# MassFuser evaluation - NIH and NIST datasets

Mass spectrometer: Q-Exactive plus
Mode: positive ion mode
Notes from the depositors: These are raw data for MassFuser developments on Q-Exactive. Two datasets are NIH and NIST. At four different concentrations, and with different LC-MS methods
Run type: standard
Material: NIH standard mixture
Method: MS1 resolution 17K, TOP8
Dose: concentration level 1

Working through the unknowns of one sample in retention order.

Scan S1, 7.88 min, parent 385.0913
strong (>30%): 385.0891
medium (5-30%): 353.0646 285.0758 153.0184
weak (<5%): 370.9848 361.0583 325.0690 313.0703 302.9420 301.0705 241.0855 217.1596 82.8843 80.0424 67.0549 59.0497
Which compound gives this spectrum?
Losses from the precursor: CH4O to 353.0646, C2H4O2 to 325.0690. Tentative formulas, best first: C20H17O8+ (score 0.77, explains 64%); C12H21N2O10S+ (score 0.10, explains 72%); C14H18N4O7P+ (score 0.08, explains 72%). Top candidate: [M+H]+ of C20H16O8. If C20H17O8+: assigned ions: 353.0646 C19H13O7+, 313.0703 C17H13O6+, 301.0705 C16H13O6+, 285.0758 C16H13O5+, 241.0855 C15H13O3+, 153.0184 C7H5O4+, 67.0549 C5H7+, 59.0497 C3H7O+.

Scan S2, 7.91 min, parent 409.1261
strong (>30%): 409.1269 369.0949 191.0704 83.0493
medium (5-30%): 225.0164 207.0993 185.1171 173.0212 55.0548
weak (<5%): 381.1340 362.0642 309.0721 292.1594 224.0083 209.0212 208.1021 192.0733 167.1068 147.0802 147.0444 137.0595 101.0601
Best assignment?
Likely CC=C(C)C(=O)OC(COc1c2occc2cc2ccc(=O)oc12)C(C)(C)O or a close isomer (C21H22O7, [M+Na]+). Class: Coumarins and derivatives.
Peak assignments: m/z 55.0548 C4H7+; m/z 83.0493 C5H7O+; m/z 167.1068 C10H15O2+; m/z 173.0212 C8H6NaO3+; m/z 185.1171 C10H17O3+; m/z 191.0704 C11H11O3+; m/z 207.0993 C10H16NaO3+; m/z 209.0212 C11H6NaO3+; m/z 225.0164 C11H6NaO4+; m/z 309.0721 C16H14NaO5+; m/z 369.0949 C18H18NaO7+ (loss of C3H4); m/z 409.1269 C21H22NaO7+ (precursor)
Candidates for C21H22O7 [M+Na]+, with the chance of each: CC=C(C)C(=O)OC(COc1c2occc2cc2ccc(=O)oc12)C(C)(C)O (15%); CC=C(C)C(=O)OC(COc1c2ccoc2cc2oc(=O)ccc12)C(C)(C)O (8%); CC=C(C)C(=O)OC(C)(C)C(O)COc1c2occc2cc2ccc(=O)oc12 (5%); something else (72%)

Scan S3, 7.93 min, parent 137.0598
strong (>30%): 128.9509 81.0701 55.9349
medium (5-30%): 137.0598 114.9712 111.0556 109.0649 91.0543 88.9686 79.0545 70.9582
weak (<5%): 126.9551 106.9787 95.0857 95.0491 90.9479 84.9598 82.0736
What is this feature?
Composition C8H9O2+; not identified further. Much of the strong signal is not assigned to this ion.

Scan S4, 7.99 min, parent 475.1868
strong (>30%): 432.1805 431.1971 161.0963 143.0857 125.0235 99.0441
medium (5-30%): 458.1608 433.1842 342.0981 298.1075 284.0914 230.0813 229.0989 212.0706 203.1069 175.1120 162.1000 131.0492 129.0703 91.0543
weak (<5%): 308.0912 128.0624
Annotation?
Tentative composition C27H27N2O6+.
Peak assignments: m/z 91.0543 C7H7+; m/z 99.0441 C5H7O2+; m/z 125.0235 C6H5O3+; m/z 129.0703 C10H9+; m/z 131.0492 C9H7O+; m/z 143.0857 C11H11+; m/z 161.0963 C11H13O+; m/z 175.1120 C12H15O+; m/z 203.1069 C13H15O2+; m/z 212.0706 C13H10NO2+; m/z 230.0813 C13H12NO3+; m/z 284.0914 C16H14NO4+; m/z 298.1075 C17H16NO4+; m/z 308.0912 C18H14NO4+; m/z 342.0981 C18H16NO6+; m/z 431.1971 C26H27N2O4+ (loss of CO2); m/z 432.1805 C26H26NO5+ (loss of HNCO); m/z 458.1608 C27H24NO6+ (loss of NH3)

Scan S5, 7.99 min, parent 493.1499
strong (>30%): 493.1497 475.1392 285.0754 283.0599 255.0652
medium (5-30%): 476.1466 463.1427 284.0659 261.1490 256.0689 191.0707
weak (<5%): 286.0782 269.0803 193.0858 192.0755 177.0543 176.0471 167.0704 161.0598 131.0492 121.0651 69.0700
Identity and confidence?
Tentatively COc1ccc(-c2coc3c4c(ccc3c2=O)OC(c2cc(OC)c(O)c(OC)c2)C(CO)O4)cc1 (C27H24O9, [M+H]+).
Peak assignments: m/z 191.0707 C11H11O3+; m/z 255.0652 C15H11O4+; m/z 283.0599 C16H11O5+; m/z 285.0754 C16H13O5+; m/z 475.1392 C27H23O8+ (loss of H2O); m/z 493.1497 C27H25O9+ (precursor)
Candidates for C27H24O9 [M+H]+, with the chance of each: COc1ccc(-c2coc3c4c(ccc3c2=O)OC(c2cc(OC)c(O)c(OC)c2)C(CO)O4)cc1 (68%); something else (32%)

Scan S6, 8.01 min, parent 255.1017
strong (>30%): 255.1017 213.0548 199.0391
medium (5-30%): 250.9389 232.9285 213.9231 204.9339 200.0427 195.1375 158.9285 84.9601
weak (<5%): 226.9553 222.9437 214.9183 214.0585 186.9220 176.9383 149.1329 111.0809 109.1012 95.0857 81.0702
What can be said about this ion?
Likely 3-(alpha,alpha-dimethylallyl)psoralen, C=CC(C)(C)c1cc2cc3ccoc3cc2oc1=O or a close isomer (C16H14O3, [M+H]+).
Peak assignments: m/z 199.0391 C12H7O3+ (loss of C4H8); m/z 213.0548 C13H9O3+ (loss of C3H6); m/z 255.1017 C16H15O3+ (precursor)
Candidates for C16H14O3 [M+H]+, with the chance of each: 3-(alpha,alpha-dimethylallyl)psoralen, C=CC(C)(C)c1cc2cc3ccoc3cc2oc1=O (37%); something else (63%)

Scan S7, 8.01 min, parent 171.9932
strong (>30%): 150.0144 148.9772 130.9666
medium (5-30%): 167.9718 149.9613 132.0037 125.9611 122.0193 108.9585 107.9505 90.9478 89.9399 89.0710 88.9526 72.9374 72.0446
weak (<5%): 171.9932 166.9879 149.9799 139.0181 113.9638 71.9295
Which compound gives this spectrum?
Likely inorganic or metal-containing ion.

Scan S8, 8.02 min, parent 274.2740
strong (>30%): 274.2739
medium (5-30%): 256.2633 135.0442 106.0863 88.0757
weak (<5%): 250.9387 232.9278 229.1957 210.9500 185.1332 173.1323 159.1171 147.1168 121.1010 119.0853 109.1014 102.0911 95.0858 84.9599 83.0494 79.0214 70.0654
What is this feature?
Composition C16H36NO2+; not identified further.

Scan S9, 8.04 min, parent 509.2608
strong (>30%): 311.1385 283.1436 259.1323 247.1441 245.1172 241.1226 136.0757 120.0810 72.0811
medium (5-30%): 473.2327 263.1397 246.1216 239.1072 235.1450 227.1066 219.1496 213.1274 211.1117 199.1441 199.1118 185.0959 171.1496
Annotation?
Fragments with one fitting formula: 171.1496 C9H19N2O+, 136.0757 C8H10NO+, 120.0810 C8H10N+, 72.0811 C4H10N+. Often a marker: 136.0757 (tyrosine immonium), 120.0810 (phenylalanine immonium); isomers are possible. Tentative formulas, best first: C24H37N4O8+ (score 0.11, explains 91%).

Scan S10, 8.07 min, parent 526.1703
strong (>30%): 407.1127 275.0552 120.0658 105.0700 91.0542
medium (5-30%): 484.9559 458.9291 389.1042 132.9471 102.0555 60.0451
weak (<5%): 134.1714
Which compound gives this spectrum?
Tentative formulas, best first: C27H28NO10+ (score 0.83, explains 86%). If C27H28NO10+: fragment formulas: 407.1127 C23H19O7+, 275.0552 C14H11O6+, 120.0658 C4H10NO3+, 105.0700 C8H9+, 102.0555 C4H8NO2+, 91.0542 C7H7+, 60.0451 C2H6NO+.

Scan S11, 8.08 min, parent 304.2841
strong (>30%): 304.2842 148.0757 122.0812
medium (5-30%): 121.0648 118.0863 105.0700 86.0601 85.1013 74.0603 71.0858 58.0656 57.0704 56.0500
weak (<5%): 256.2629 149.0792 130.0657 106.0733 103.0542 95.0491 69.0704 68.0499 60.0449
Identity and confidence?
Tentative formulas, best first: C17H38NO3+ (score 0.78, explains 97%). If C17H38NO3+: peaks explained: 256.2629 C16H34NO+, 105.0700 C8H9+, 95.0491 C6H7O+, 85.1013 C6H13+, 71.0858 C5H11+, 57.0704 C4H9+.

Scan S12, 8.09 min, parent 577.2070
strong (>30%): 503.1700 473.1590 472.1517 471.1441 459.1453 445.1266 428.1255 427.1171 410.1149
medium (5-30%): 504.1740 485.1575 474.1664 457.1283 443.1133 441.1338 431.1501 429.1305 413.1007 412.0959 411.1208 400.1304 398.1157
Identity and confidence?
Losses from the precursor: C6H10O4 to 431.1501. Tentative formulas, best first: C32H33O10+ (score 0.77, explains 94%). Top candidate: [M+H]+ of C32H32O10. If C32H33O10+: fragment formulas: 503.1700 C29H27O8+, 485.1575 C29H25O7+, 473.1590 C28H25O7+, 471.1441 C28H23O7+, 459.1453 C27H23O7+, 457.1283 C27H21O7+, 445.1266 C26H21O7+, 443.1133 C26H19O7+, 441.1338 C27H21O6+, 431.1501 C26H23O6+, 427.1171 C26H19O6+, 413.1007 C25H17O6+.

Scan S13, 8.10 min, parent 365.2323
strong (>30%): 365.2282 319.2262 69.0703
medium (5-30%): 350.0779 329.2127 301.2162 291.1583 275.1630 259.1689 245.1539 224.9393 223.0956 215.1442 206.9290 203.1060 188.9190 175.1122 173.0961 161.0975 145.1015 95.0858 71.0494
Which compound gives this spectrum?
Losses from the precursor: CH2O2 to 319.2262, CH2O2 + H2O to 301.2162. Fragments with one fitting formula: 145.1015 C11H13+, 95.0858 C7H11+, 71.0494 C4H7O+, 69.0703 C5H9+.

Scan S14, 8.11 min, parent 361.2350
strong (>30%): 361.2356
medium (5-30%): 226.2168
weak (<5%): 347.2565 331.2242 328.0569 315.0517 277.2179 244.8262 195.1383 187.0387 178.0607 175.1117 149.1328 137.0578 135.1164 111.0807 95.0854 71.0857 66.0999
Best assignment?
Tentative composition C20H34NaO4+. A better scan would help confirm this.

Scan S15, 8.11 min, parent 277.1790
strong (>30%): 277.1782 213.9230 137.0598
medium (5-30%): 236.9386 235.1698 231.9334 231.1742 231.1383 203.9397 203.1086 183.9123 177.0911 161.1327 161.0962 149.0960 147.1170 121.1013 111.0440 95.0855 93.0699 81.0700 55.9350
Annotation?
Tentative composition C17H25O3+.
Peak assignments: m/z 81.0700 C6H9+; m/z 93.0699 C7H9+; m/z 95.0855 C7H11+; m/z 111.0440 C6H7O2+; m/z 121.1013 C9H13+; m/z 137.0598 C8H9O2+; m/z 147.1170 C11H15+; m/z 149.0960 C10H13O+; m/z 161.0962 C11H13O+; m/z 161.1327 C12H17+; m/z 177.0911 C11H13O2+; m/z 231.1383 C15H19O2+ (loss of C2H6O); m/z 231.1742 C16H23O+ (loss of CH2O2); m/z 235.1698 C15H23O2+ (loss of C2H2O); m/z 277.1782 C17H25O3+ (precursor)
Candidates for C17H24O3 [M+H]+, with the chance of each: shogaol, CCCCCC=CC(=O)CCc1ccc(O)c(OC)c1 (20%); something else (80%)

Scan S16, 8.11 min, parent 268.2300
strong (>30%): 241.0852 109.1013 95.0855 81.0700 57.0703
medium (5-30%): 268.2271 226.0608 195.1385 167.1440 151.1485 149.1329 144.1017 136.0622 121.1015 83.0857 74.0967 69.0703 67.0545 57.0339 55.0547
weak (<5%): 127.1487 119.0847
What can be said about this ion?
Fragments with one fitting formula: 67.0545 C5H7+, 57.0703 C4H9+, 57.0339 C3H5O+, 55.0547 C4H7+.

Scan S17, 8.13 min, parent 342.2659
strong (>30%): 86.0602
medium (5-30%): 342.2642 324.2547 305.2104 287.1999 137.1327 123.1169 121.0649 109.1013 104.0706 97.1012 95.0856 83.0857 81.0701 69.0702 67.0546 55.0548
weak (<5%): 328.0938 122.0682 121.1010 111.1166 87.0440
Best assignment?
Tentative composition C19H36NO4+.
Peak assignments: m/z 55.0548 C4H7+; m/z 67.0546 C5H7+; m/z 69.0702 C5H9+; m/z 81.0701 C6H9+; m/z 83.0857 C6H11+; m/z 86.0602 C4H8NO+; m/z 87.0440 C4H7O2+; m/z 95.0856 C7H11+; m/z 97.1012 C7H13+; m/z 104.0706 C4H10NO2+; m/z 109.1013 C8H13+; m/z 121.0649 C8H9O+; m/z 121.1010 C9H13+; m/z 123.1169 C9H15+; m/z 137.1327 C10H17+; m/z 324.2547 C19H34NO3+ (loss of H2O); m/z 342.2642 C19H36NO4+ (precursor)

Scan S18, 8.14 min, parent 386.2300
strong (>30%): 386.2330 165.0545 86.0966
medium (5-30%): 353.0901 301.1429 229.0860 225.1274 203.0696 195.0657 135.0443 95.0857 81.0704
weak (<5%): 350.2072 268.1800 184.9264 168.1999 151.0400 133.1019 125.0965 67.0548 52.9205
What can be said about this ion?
Tentative composition C23H32NO4+.
Peak assignments: m/z 67.0548 C5H7+; m/z 81.0704 C6H9+; m/z 86.0966 C5H12N+; m/z 95.0857 C7H11+; m/z 125.0965 C8H13O+; m/z 133.1019 C10H13+; m/z 135.0443 C8H7O2+; m/z 151.0400 C8H7O3+; m/z 165.0545 C9H9O3+; m/z 195.0657 C10H11O4+; m/z 203.0696 C12H11O3+; m/z 225.1274 C16H17O+; m/z 229.0860 C14H13O3+; m/z 301.1429 C18H21O4+ (loss of C5H11N); m/z 386.2330 C23H32NO4+ (precursor)

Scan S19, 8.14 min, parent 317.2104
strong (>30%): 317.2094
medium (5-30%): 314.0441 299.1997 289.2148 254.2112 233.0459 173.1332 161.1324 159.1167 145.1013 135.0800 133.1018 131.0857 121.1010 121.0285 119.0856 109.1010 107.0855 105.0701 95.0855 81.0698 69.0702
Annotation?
C20H29O3+; most likely C20H28O3 as [M+H]+. No structure assigned.
Peak assignments: m/z 69.0702 C5H9+; m/z 81.0698 C6H9+; m/z 95.0855 C7H11+; m/z 105.0701 C8H9+; m/z 107.0855 C8H11+; m/z 109.1010 C8H13+; m/z 119.0856 C9H11+; m/z 121.0285 C7H5O2+; m/z 121.1010 C9H13+; m/z 131.0857 C10H11+; m/z 133.1018 C10H13+; m/z 135.0800 C9H11O+; m/z 145.1013 C11H13+; m/z 159.1167 C12H15+; m/z 161.1324 C12H17+; m/z 173.1332 C13H17+; m/z 299.1997 C20H27O2+ (loss of H2O); m/z 317.2094 C20H29O3+ (precursor)
Candidates for C20H28O3 [M+H]+, with the chance of each: hydroxyretinoate, CC(C=CC1=C(C)C(O)CCC1(C)C)=CC=CC(C)=CC(=O)O (30%); CC1CCC2(C)C(C=O)=CCCC2C1(C)CCC1=CC(=O)OC1 (5%); Hardwickic acid, CC1CCC2(C)C(C(=O)O)=CCCC2C1(C)CCc1ccoc1 (4%); something else (61%)

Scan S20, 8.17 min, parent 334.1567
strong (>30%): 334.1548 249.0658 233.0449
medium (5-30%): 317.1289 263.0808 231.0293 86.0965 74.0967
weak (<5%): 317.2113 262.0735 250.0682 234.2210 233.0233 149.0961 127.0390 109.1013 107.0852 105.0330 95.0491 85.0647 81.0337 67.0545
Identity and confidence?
C20H20N3O2+; most likely C20H19N3O2 as [M+H]+. No structure assigned.
Peak assignments: m/z 67.0545 C5H7+; m/z 74.0967 C4H12N+; m/z 81.0337 C5H5O+; m/z 85.0647 C5H9O+; m/z 86.0965 C5H12N+; m/z 105.0330 C7H5O+; m/z 249.0658 C15H9N2O2+ (loss of C5H11N); m/z 263.0808 C16H11N2O2+ (loss of C4H9N); m/z 317.1289 C20H17N2O2+ (loss of NH3); m/z 334.1548 C20H20N3O2+ (precursor)
Candidates for C20H19N3O2 [M+H]+, with the chance of each: CC(C)CC1NC(=O)c2ccccc2-n2c1nc1ccccc1c2=O (14%); CCCCC1NC(=O)c2ccccc2-n2c1nc1ccccc1c2=O (4%); CCCC1COC2(N1)c1ccccc1-n1c2nc2ccccc2c1=O (3%); CCC(C)C1NC(=O)c2ccccc2-n2c1nc1ccccc1c2=O (in silico) (3%); something else (76%)

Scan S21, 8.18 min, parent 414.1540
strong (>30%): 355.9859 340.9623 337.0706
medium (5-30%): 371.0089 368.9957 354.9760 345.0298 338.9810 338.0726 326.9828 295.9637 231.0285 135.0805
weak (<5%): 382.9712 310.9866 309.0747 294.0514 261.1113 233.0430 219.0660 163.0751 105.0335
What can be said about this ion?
Tentative composition C22H24NO7+. Another ion of the same compound would help confirm this. Much of the strong signal is not assigned to this ion.

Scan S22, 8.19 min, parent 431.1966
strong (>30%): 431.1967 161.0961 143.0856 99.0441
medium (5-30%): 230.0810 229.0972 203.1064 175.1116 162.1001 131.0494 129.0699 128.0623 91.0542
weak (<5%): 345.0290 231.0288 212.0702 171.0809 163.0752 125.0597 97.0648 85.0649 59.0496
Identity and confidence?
Tentative formulas, best first: C26H27N2O4+ (score 0.70, explains 95%). Top candidate: [M+H]+ of C26H26N2O4. If C26H27N2O4+: assigned ions: 230.0810 C13H12NO3+, 229.0972 C13H13N2O2+, 212.0702 C13H10NO2+, 203.1064 C13H15O2+, 175.1116 C12H15O+, 161.0961 C11H13O+, 143.0856 C11H11+, 131.0494 C9H7O+, 129.0699 C10H9+, 99.0441 C5H7O2+, 91.0542 C7H7+, 59.0496 C3H7O+.
